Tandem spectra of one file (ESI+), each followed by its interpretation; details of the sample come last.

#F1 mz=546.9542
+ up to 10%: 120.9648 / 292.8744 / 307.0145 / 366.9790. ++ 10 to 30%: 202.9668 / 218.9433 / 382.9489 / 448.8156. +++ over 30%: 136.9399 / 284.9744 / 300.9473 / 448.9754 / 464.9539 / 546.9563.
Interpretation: Reads as inorganic or metal-containing ion. (p = 0.80). Observed at 25 s.

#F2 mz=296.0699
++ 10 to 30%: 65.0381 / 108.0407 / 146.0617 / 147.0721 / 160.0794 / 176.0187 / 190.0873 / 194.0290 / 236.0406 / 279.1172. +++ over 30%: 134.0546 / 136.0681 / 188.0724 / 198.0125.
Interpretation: The ion is C12H14N3O4S+. A better scan would help confirm this. Observed at 20 s.

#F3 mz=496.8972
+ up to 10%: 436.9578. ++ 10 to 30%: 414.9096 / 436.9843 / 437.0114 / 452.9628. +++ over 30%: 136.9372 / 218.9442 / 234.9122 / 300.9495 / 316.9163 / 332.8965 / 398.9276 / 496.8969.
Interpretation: Reads as inorganic or metal-containing ion. (p = 0.80). Observed at 27 s.

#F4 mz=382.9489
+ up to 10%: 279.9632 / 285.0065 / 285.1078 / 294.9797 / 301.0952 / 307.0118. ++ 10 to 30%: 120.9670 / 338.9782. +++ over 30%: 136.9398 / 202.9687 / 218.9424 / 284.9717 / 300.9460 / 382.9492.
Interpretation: Reads as inorganic or metal-containing ion. (p = 0.80). Observed at 27 s.

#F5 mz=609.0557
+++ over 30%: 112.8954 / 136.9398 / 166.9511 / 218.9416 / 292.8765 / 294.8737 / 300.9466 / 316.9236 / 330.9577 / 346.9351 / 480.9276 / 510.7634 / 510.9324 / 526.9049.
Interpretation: Reads as inorganic or metal-containing ion. A better scan would help confirm this. (p = 0.76). Observed at 22 s.

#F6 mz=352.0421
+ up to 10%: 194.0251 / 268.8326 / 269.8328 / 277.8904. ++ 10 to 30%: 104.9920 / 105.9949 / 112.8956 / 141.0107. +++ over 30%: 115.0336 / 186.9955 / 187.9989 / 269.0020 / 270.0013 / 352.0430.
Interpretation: Likely Meloxicam, Cc1cnc(NC(=O)C2=C(O)c3ccccc3S(=O)(=O)N2C)s1 (C14H13N3O4S2, [M+H]+). Class: Benzothiazines. (p = 0.86). Observed at 22 s.
Possible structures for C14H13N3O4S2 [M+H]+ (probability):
- Meloxicam, Cc1cnc(NC(=O)C2=C(O)c3ccccc3S(=O)(=O)N2C)s1 0.86
- other 0.14
Annotated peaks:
- 352.0430 precursor
- 270.0013 C9H8N3O3S2+ loss of C5H6O
- 141.0107 C5H5N2OS+
- 115.0336 C4H7N2S+

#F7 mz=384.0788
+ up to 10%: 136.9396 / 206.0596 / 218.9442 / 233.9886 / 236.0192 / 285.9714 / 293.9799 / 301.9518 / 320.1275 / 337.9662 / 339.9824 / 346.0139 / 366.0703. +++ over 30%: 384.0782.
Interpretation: Reads as inorganic or metal-containing ion. (p = 0.80). Observed at 27 s.

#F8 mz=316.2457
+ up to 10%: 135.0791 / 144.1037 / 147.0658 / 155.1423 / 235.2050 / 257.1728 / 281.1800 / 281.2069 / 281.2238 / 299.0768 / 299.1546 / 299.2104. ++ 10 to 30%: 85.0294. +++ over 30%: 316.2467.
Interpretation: Losses from the precursor: H2O + NH3 to 281.2069, C3H9N to 257.1728. By mass alone: 85.0294 C4H5O2+. Observed at 31 s.

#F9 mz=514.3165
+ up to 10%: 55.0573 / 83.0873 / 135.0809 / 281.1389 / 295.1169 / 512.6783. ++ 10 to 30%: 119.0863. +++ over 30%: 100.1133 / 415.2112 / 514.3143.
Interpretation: By mass alone: 135.0809 C9H11O+, 119.0863 C9H11+. Observed at 33 s.

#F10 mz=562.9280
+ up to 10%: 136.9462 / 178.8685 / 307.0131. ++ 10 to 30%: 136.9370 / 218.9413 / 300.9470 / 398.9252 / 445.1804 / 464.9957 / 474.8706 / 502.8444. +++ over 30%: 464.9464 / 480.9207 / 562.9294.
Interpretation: Reads as inorganic or metal-containing ion. A better scan would help confirm this. (p = 0.65). Observed at 27 s.

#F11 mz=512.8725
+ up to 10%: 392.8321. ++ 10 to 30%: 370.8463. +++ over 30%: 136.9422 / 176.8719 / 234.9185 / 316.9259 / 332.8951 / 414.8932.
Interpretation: Reads as inorganic or metal-containing ion. (p = 0.80). Observed at 27 s.

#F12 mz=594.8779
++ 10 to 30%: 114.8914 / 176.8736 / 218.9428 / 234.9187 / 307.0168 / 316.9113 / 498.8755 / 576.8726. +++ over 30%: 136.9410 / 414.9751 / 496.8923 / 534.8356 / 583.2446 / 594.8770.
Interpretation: Reads as inorganic or metal-containing ion. A better scan would help confirm this. (p = 0.78). Observed at 28 s.

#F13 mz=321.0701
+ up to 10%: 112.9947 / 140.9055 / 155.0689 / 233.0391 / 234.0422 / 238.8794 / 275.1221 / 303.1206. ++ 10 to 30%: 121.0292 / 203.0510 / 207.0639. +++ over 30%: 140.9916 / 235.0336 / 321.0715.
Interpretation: Ion formula probably C17H16ClO4+. The selected precursor is its M+2 isotope peak. Observed at 21 s.

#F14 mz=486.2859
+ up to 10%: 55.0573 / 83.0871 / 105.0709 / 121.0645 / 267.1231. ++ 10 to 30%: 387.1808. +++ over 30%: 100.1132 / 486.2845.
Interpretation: Tentative formulas, best first: C28H40NO6+ (score 0.50, explains 78%). By mass alone: 105.0709 C8H9+, 100.1132 C6H14N+. Observed at 30 s.

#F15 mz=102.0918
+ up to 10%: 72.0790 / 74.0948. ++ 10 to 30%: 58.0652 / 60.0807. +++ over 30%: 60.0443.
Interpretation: Tentative formulas, best first: C5H12NO+ (score 0.30, explains 80%). Losses from the precursor: C2H2O to 60.0807, C3H6 to 60.0443. By mass alone: 60.0807 C3H10N+, 60.0443 C2H6NO+, 58.0652 C3H8N+. Observed at 20 s.

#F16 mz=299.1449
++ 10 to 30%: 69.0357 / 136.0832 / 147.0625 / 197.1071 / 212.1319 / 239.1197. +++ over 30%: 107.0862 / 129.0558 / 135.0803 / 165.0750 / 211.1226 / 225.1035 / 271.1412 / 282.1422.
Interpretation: By mass alone: 107.0862 C8H11+. Observed at 26 s.

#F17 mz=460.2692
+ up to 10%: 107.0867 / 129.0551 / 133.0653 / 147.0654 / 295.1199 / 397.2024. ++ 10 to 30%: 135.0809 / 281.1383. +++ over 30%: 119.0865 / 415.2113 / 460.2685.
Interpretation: Ion formula probably C26H38NO6+. (p = 0.59). Observed at 32 s.
Annotated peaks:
- 460.2685 precursor
- 415.2113 C24H31O6+ loss of C2H7N
- 281.1383 C15H21O5+
- 135.0809 C9H11O+
- 119.0865 C9H11+

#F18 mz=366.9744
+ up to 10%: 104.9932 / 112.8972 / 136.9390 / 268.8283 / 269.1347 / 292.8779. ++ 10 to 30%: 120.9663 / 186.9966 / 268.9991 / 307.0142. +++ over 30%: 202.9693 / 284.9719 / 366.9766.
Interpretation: Reads as inorganic or metal-containing ion. (p = 0.80). Observed at 24 s.

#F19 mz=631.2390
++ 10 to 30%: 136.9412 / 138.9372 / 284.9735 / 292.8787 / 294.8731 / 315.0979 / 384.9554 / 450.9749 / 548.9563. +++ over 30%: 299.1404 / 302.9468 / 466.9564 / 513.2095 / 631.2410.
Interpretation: The ion is C33H35N4O9+. A better scan would help confirm this. Observed at 22 s.

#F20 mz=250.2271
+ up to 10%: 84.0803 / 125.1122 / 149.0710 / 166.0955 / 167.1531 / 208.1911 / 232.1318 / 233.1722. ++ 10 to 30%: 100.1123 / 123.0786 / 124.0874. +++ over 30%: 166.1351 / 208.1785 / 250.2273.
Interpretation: Ion formula probably C15H28N3+. A better scan would help confirm this. (p = 0.78). Observed at 14 s.
Annotated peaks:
- 250.2273 precursor
- 166.1351 C9H16N3+ loss of C6H12
- 124.0874 C6H10N3+
- 123.0786 C6H9N3+•
- 100.1123 C6H14N+
- 84.0803 C5H10N+

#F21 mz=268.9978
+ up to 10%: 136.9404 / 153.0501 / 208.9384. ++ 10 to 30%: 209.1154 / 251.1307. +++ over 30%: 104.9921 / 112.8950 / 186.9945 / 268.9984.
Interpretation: Reads as salt cluster ion (C6H9O6Na4+). (p = 0.97). Observed at 24 s.

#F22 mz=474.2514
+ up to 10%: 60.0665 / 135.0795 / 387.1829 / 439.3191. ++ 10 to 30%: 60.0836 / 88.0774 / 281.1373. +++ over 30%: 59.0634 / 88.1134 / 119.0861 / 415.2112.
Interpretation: Ion formula probably C27H32N5O3+. A better scan would help confirm this. Observed at 32 s.

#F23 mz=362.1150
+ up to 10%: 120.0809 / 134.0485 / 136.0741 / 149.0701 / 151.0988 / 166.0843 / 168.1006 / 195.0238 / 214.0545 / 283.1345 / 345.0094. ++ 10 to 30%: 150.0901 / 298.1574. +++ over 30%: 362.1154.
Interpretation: Omeprazole sulfone, COc1ccc2nc(S(=O)(=O)Cc3ncc(C)c(OC)c3C)[nH]c2c1; C17H19N3O4S, [M+H]+. No standard was run. Observed at 26 s.

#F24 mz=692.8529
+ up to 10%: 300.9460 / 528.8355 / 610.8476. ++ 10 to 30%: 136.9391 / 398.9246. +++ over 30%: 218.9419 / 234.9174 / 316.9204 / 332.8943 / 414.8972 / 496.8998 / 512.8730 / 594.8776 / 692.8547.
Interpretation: Reads as inorganic or metal-containing ion. (p = 0.80). Observed at 25 s.

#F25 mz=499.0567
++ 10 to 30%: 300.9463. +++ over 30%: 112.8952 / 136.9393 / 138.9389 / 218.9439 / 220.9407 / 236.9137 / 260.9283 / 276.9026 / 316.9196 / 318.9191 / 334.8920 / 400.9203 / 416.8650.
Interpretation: Reads as inorganic or metal-containing ion. (p = 0.80). Observed at 22 s.

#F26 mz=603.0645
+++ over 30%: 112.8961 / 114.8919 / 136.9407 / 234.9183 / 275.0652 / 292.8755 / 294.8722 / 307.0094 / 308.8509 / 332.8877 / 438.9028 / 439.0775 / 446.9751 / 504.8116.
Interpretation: Reads as inorganic or metal-containing ion. A better scan would help confirm this. (p = 0.74). Observed at 22 s.

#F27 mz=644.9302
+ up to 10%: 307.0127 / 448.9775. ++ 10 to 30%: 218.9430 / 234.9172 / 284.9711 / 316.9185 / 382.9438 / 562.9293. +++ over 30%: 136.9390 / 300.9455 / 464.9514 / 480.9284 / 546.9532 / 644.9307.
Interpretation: Reads as inorganic or metal-containing ion. (p = 0.80). Observed at 25 s.

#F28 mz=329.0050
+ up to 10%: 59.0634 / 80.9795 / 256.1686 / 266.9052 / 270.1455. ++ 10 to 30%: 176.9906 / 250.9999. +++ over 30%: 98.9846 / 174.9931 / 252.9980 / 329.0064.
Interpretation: Ion formula probably C9H19Cl3O4P+. The selected precursor is its M+2 isotope peak. Observed at 14 s.

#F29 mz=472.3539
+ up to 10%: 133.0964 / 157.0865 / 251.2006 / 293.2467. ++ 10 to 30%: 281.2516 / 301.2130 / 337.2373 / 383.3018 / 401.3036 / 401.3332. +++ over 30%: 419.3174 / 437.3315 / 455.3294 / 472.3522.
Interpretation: By mass alone: 157.0865 C8H13O3+, 133.0964 C5H13N2O2+. Observed at 32 s.

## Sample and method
Run type: pooled QC
Method: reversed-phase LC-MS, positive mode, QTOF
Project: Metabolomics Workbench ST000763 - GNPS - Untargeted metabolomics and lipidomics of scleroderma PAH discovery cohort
